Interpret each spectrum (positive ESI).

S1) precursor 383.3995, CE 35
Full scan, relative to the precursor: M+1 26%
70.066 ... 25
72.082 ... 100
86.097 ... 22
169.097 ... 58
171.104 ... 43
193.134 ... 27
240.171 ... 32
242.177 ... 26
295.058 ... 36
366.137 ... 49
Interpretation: Tentative composition C24H51N2O+. This ion alone may not settle the call. Observed at 791 s.

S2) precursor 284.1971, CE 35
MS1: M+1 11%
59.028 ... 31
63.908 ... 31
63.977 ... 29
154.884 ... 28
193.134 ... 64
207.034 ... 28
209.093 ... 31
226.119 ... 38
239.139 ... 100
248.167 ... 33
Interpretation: Tentative composition C14H26N3O3+. A better scan would help confirm this. Observed at 804 s.

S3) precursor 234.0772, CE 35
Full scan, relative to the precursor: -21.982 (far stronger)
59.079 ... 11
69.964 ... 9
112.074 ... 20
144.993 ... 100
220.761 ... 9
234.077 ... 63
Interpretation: Tentative composition C7H17NNaO4S+. Likely class: Organic sulfonic acids and derivatives. Estimated probability 0.84. Observed at 803 s.
Annotated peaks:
- 112.074 C4H11NNaO+
- 144.993 C3H6NaO3S+
- 234.077 C7H17NNaO4S+ precursor
Ranked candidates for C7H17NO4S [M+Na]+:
- C[N+](C)(CCO)CCCS(=O)(=O)[O-]: 0.24
- something else: 0.76

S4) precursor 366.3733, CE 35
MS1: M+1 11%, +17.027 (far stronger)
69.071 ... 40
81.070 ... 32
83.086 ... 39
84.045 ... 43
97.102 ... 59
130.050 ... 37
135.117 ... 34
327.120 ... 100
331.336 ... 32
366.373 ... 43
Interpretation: Tentative composition C24H48NO+. Estimated probability 0.59. Observed at 799 s.
Annotated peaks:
- 69.071 C5H9+
- 81.070 C6H9+
- 83.086 C6H11+
- 84.045 C4H6NO+
- 97.102 C7H13+
- 135.117 C10H15+
- 366.373 C24H48NO+ precursor

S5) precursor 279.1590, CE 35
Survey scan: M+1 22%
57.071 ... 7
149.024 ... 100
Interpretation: Ion C16H23O4+, likely [M+H]+ of C16H22O4; structure open. Likely class: Benzene and substituted derivatives. Estimated probability 1.00. Observed at 794 s.
Annotated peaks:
- 57.071 C4H9+
- 149.024 C8H5O3+
Ranked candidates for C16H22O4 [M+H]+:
- Dibutyl phthalate, CCCCOC(=O)c1ccccc1C(=O)OCCCC: 0.30
- Diisobutyl phthalate, CC(C)COC(=O)c1ccccc1C(=O)OCC(C)C: 0.11
- something else: 0.59

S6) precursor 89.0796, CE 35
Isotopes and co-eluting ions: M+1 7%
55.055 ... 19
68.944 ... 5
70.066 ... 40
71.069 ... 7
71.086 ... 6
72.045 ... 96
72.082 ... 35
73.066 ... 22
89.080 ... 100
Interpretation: No confident formula. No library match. Observed at 793 s.

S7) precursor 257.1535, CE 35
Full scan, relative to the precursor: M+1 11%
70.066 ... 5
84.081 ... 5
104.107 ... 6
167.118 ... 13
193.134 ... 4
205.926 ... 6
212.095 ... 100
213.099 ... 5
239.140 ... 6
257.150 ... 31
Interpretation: Neutral losses: C2H7N to 212.095. By mass alone: 104.107 C5H14NO+. No confident formula. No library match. Observed at 791 s.

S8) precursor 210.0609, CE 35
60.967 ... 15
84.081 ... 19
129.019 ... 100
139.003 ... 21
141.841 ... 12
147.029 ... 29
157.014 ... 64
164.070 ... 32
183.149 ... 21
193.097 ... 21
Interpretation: [M+NH4]+ of C6H8O7, probably Citric acid, O=C(O)CC(O)(CC(=O)O)C(=O)O. Likely class: Carboxylic acids and derivatives. Estimated probability 0.87. Observed at 796 s.
Annotated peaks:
- 129.019 C5H5O4+
- 147.029 C5H7O5+
- 157.014 C6H5O5+
Ranked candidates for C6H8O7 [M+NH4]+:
- Citric acid, O=C(O)CC(O)(CC(=O)O)C(=O)O: 0.87
- something else: 0.13

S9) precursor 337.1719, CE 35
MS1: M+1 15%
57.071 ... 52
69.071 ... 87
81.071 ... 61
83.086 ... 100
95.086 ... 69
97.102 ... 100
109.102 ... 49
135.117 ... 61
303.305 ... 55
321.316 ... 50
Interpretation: Ranked ion formulas (unconfirmed): C12H25N4O7+ (81% of fragment height). The first would be C12H24N4O7 as [M+H]+. If C12H25N4O7+: main product ions: 135.117 C10H15+, 109.102 C8H13+, 97.102 C7H13+, 95.086 C7H11+, 83.086 C6H11+, 81.071 C6H9+, 69.071 C5H9+, 57.071 C4H9+. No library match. Observed at 789 s.

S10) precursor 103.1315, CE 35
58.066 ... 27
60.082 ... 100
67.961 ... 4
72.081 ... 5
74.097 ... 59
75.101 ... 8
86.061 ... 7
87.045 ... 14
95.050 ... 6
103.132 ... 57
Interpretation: Tentative composition C6H16N+. What was isolated is the M+1 isotope of that ion. Estimated probability 0.70. Observed at 799 s.

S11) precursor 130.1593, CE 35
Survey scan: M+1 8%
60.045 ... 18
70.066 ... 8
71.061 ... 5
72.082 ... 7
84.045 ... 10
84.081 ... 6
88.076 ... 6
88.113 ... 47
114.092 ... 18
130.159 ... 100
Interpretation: Ion formula C8H20N+; adduct and structure open. Observed at 805 s.

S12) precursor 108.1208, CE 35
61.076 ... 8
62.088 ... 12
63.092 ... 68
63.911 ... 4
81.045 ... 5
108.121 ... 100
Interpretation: No confident formula. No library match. Observed at 805 s.

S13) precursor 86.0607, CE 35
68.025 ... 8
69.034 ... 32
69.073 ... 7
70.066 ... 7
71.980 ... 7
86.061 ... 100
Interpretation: Tentative composition C4H8NO+. Estimated probability 0.72. Observed at 806 s.
Annotated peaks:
- 69.034 C4H5O+
- 86.061 C4H8NO+ precursor

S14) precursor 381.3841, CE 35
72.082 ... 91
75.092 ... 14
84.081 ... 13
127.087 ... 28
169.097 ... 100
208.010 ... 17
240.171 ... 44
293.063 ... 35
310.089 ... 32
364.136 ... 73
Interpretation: By mass alone: 169.097 C8H13N2O2+, 127.087 C6H11N2O+, 84.081 C5H10N+, 75.092 C3H11N2+, 72.082 C4H10N+. No confident formula. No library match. The spectrum may be mixed. Observed at 795 s.

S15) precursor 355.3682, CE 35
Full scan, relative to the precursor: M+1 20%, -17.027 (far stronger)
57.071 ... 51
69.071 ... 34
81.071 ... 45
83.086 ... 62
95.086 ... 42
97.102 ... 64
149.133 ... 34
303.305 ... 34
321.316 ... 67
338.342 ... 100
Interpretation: Ion formula C22H47N2O+; adduct and structure open. Estimated probability 0.99. Observed at 808 s.
Annotated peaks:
- 57.071 C4H9+
- 69.071 C5H9+
- 81.071 C6H9+
- 83.086 C6H11+
- 95.086 C7H11+
- 97.102 C7H13+
- 149.133 C11H17+

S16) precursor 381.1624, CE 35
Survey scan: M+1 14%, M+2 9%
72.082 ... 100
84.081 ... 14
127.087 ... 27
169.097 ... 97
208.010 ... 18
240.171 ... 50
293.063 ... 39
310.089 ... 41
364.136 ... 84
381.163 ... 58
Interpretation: Tentative composition C14H29N4O4S2+. Estimated probability 0.59. Observed at 802 s.
Annotated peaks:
- 72.082 C4H10N+
- 84.081 C5H10N+
- 127.087 C6H11N2O+
- 169.097 C8H13N2O2+
- 208.010 C6H10NO3S2+
- 240.171 C12H22N3O2+
- 293.063 C10H17N2O4S2+
- 310.089 C10H20N3O4S2+
- 364.136 C14H26N3O4S2+
- 381.163 C14H29N4O4S2+ precursor

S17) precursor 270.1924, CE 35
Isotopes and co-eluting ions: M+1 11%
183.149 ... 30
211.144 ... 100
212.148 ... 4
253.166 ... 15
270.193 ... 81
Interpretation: [M+H]+ of C12H23N5O2; a weak lead is cyclo(L-Leu-Arg), CC(C)CC1NC(=O)C(CCCNC(=N)N)NC1=O or something close to it. Likely class: Carboxylic acids and derivatives. Estimated probability 0.51. Observed at 796 s.
Annotated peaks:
- 183.149 C10H19N2O+
- 211.144 C11H19N2O2+
- 253.166 C12H21N4O2+
- 270.193 C12H24N5O2+ precursor
Ranked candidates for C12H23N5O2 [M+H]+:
- cyclo(L-Leu-Arg), CC(C)CC1NC(=O)C(CCCNC(=N)N)NC1=O: 0.36
- CCC(C)C1NC(=O)C(CCCNC(=N)N)NC1=O (in silico): 0.08
- something else: 0.56

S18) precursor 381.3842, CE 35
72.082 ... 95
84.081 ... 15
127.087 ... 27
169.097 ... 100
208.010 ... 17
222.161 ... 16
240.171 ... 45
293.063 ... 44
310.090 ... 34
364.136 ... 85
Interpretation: By mass alone: 169.097 C8H13N2O2+, 127.087 C6H11N2O+, 84.081 C5H10N+, 72.082 C4H10N+. Commonly read as 84.081 (lysine or pipecolate immonium), though other structures fit. No confident formula. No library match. The spectrum may be mixed. Observed at 806 s.

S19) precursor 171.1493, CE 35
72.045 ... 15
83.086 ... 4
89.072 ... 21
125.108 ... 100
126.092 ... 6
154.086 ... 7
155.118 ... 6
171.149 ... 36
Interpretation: Ion C9H19N2O+, likely [M+H]+ of C9H18N2O; structure open. Estimated probability 0.80. The spectrum may be mixed. Observed at 808 s.
Annotated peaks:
- 72.045 C3H6NO+
- 83.086 C6H11+
- 89.072 C3H9N2O+
- 125.108 C7H13N2+
- 126.092 C7H12NO+
- 155.118 C8H15N2O+
- 171.149 C9H19N2O+ precursor

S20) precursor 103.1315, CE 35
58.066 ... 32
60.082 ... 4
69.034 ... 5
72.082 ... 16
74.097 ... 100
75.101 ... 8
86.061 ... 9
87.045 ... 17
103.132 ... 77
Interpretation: Tentative composition C6H16N+. What was isolated is the M+1 isotope of that ion. Estimated probability 0.66. Observed at 789 s.

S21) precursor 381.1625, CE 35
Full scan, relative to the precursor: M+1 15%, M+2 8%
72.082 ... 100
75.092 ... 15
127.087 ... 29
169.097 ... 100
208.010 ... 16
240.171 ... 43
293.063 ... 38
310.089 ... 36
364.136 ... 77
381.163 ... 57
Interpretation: Tentative composition C14H29N4O4S2+. Estimated probability 0.59. Observed at 792 s.
Annotated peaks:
- 72.082 C4H10N+
- 75.092 C3H11N2+
- 127.087 C6H11N2O+
- 169.097 C8H13N2O2+
- 208.010 C6H10NO3S2+
- 240.171 C12H22N3O2+
- 293.063 C10H17N2O4S2+
- 310.089 C10H20N3O4S2+
- 364.136 C14H26N3O4S2+
- 381.163 C14H29N4O4S2+ precursor

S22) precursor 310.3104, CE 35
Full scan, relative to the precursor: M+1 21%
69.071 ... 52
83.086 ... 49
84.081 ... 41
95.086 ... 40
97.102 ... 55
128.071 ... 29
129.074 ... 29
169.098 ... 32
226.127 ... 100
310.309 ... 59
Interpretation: By mass alone: 97.102 C7H13+, 95.086 C7H11+, 84.081 C5H10N+, 83.086 C6H11+. Commonly read as 84.081 (lysine or pipecolate immonium), though other structures fit. No confident formula. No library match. Observed at 789 s.

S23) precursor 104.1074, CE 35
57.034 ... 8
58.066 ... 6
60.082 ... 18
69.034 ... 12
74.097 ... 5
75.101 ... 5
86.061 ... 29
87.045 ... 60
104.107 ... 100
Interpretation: Ion formula C5H14NO+; adduct and structure open. The spectrum may be mixed. Observed at 788 s.

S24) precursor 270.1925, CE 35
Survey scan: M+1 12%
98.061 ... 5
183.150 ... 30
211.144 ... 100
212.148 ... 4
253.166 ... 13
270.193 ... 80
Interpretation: [M+H]+ of C12H23N5O2; a weak lead is cyclo(L-Leu-Arg), CC(C)CC1NC(=O)C(CCCNC(=N)N)NC1=O or something close to it. Likely class: Carboxylic acids and derivatives. Estimated probability 0.51. Observed at 807 s.
Annotated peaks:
- 98.061 C5H8NO+
- 183.150 C10H19N2O+
- 211.144 C11H19N2O2+
- 253.166 C12H21N4O2+
- 270.193 C12H24N5O2+ precursor
Ranked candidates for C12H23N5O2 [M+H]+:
- cyclo(L-Leu-Arg), CC(C)CC1NC(=O)C(CCCNC(=N)N)NC1=O: 0.36
- CCC(C)C1NC(=O)C(CCCNC(=N)N)NC1=O (in silico): 0.08
- something else: 0.56

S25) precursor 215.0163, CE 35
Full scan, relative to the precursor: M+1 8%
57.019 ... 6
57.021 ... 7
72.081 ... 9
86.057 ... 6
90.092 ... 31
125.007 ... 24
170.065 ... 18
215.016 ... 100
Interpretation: Ion formula C6H8NaO7+; adduct and structure open. This ion alone may not settle the call. Observed at 809 s.

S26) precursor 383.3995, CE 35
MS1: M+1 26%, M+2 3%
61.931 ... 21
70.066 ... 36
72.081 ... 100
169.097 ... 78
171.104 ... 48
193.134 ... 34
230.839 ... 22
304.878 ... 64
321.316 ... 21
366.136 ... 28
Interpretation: Tentative composition C24H51N2O+. A better scan would help confirm this. Some main peaks are unassigned, so the spectrum may be mixed. Observed at 801 s.

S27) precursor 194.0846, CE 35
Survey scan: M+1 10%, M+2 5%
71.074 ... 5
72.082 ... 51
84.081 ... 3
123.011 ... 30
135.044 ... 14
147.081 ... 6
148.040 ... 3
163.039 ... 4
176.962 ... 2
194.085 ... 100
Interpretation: [M+H-H2O]+ of C7H17NO4S; a weak lead is 3-[2-hydroxypropyl(methyl)amino]propane-1-sulfonic acid, CC(O)CN(C)CCCS(=O)(=O)O or something close to it. Estimated probability 0.50. Observed at 794 s.
Annotated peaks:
- 72.082 C4H10N+
- 84.081 C5H10N+
- 123.011 C3H7O3S+
- 194.085 C7H16NO3S+ precursor
Ranked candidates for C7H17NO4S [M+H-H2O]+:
- 3-[2-hydroxypropyl(methyl)amino]propane-1-sulfonic acid, CC(O)CN(C)CCCS(=O)(=O)O: 0.27
- C[N+](C)(CCO)CCCS(=O)(=O)[O-]: 0.03
- something else: 0.70

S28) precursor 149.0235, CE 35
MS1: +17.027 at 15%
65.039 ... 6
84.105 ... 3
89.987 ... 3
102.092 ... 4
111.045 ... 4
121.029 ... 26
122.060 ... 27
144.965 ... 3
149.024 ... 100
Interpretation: Ion formula C8H5O3+; adduct and structure open. Observed at 800 s.

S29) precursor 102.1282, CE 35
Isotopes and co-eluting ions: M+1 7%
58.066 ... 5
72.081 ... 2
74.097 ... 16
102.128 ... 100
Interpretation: Tentatively Triethylamine, CCN(CC)CC (C6H15N, [M+H]+). Likely class: Organonitrogen compounds. Estimated probability 0.55. Observed at 796 s.
Annotated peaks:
- 58.066 C3H8N+
- 72.081 C4H10N+
- 74.097 C4H12N+
- 102.128 C6H16N+ precursor
Ranked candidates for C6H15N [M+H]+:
- Triethylamine, CCN(CC)CC: 0.55
- something else: 0.45

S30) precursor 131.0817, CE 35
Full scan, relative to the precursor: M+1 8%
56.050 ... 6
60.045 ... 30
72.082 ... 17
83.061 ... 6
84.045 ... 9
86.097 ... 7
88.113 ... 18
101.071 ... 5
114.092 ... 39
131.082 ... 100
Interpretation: Ion C5H11N2O2+, likely [M+H]+ of C5H10N2O2; structure open. Estimated probability 0.75. Observed at 802 s.
Annotated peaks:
- 56.050 C3H6N+
- 60.045 C2H6NO+
- 72.082 C4H10N+
- 83.061 C4H7N2+
- 84.045 C4H6NO+
- 101.071 C4H9N2O+
- 131.082 C5H11N2O2+ precursor

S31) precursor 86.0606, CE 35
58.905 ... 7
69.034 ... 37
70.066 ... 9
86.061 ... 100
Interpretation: Tentative composition C4H8NO+. Estimated probability 0.81. Observed at 796 s.
Annotated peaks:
- 69.034 C4H5O+
- 86.061 C4H8NO+ precursor

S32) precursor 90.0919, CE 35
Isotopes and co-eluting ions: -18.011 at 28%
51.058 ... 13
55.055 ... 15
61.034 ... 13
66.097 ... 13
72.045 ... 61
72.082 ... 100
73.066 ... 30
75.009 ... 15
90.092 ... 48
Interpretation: Neutral losses: NH3 to 73.066, H2O to 72.082, H2O + NH3 to 55.055. By mass alone: 73.066 C4H9O+, 72.082 C4H10N+. No confident formula. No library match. Observed at 807 s.

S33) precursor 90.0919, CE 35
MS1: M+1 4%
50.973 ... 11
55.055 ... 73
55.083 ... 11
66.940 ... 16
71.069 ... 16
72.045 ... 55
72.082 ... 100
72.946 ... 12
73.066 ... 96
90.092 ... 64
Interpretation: Ion C4H12NO+, likely [M+H]+ of C4H11NO; structure open. Estimated probability 0.85. Observed at 791 s.
Annotated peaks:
- 55.055 C4H7+
- 72.082 C4H10N+
- 73.066 C4H9O+
- 90.092 C4H12NO+ precursor
Ranked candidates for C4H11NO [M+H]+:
- 4-Amino-1-butanol, NCCCCO: 0.22
- butan-2-yl(oxido)azanium, CCC(C)[NH2+][O-]: 0.06
- 1-aminobutan-2-ol, CCC(O)CN: 0.06
- Dimethylethanolamine, CN(C)CCO: 0.04
- 2-aminobutan-1-ol, CCC(N)CO: 0.03
- something else: 0.59

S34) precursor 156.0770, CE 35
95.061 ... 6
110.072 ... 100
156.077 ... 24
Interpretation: [M+H]+ of C6H9N3O2, probably histidine, NC(Cc1c[nH]cn1)C(=O)O. Likely class: Carboxylic acids and derivatives. Estimated probability 0.89. Observed at 803 s.
Annotated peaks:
- 95.061 C5H7N2+
- 110.072 C5H8N3+ histidine immonium
- 156.077 C6H10N3O2+ precursor
Ranked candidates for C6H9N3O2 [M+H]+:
- histidine, NC(Cc1c[nH]cn1)C(=O)O: 0.89
- something else: 0.11

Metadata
Species: Bacteroides fragilis
Instrument: Thermo Q-Exactive HF
Preparation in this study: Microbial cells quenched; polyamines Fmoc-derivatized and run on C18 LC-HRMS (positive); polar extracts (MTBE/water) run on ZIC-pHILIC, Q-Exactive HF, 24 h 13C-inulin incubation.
Material: microbial cells
Strain: ATCC 25285
Treatment: 13C-labelled inulin tracer
Method: HILIC-HRMS
Time: 24 h
Study: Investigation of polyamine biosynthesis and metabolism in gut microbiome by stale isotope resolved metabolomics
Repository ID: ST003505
